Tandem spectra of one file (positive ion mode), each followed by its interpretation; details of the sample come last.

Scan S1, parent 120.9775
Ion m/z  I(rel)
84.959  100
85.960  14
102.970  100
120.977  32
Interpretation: Reads as inorganic or metal-containing ion. This scan alone may not settle the call. Confidence 0.70. Retention time: 4.5 min.

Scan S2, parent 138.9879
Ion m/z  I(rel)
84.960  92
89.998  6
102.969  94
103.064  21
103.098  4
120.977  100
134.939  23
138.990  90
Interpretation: Reads as inorganic or metal-containing ion. This scan alone may not settle the call. Confidence 0.53. Retention time: 4.5 min.

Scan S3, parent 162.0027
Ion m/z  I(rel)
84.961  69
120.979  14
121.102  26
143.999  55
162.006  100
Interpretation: Reads as inorganic or metal-containing ion. This scan alone may not settle the call. Confidence 0.77. Retention time: 4.9 min.

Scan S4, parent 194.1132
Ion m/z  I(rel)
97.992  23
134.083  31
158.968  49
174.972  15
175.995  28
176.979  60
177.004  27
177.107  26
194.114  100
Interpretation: Reads as inorganic or metal-containing ion. This scan alone may not settle the call. Confidence 0.78. Retention time: 5.0 min.

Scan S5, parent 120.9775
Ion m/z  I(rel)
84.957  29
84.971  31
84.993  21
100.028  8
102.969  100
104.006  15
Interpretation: Reads as inorganic or metal-containing ion. This scan alone may not settle the call. Confidence 0.78. Retention time: 5.0 min.

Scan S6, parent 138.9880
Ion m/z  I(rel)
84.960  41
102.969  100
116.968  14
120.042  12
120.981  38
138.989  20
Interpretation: Reads as inorganic or metal-containing ion. Confidence 0.80. Retention time: 5.1 min.

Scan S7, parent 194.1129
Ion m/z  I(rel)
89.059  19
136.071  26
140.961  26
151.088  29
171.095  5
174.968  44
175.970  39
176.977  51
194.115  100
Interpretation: Reads as inorganic or metal-containing ion. This scan alone may not settle the call. Confidence 0.78. Retention time: 5.6 min.

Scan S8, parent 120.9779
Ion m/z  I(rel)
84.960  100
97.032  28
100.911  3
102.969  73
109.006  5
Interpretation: Reads as inorganic or metal-containing ion. Confidence 0.80. Retention time: 5.7 min.

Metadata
Mass spectrometer: maXis
This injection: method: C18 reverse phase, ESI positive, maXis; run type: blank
Study: Shiseido skin samples
Keywords: skin, beauty products
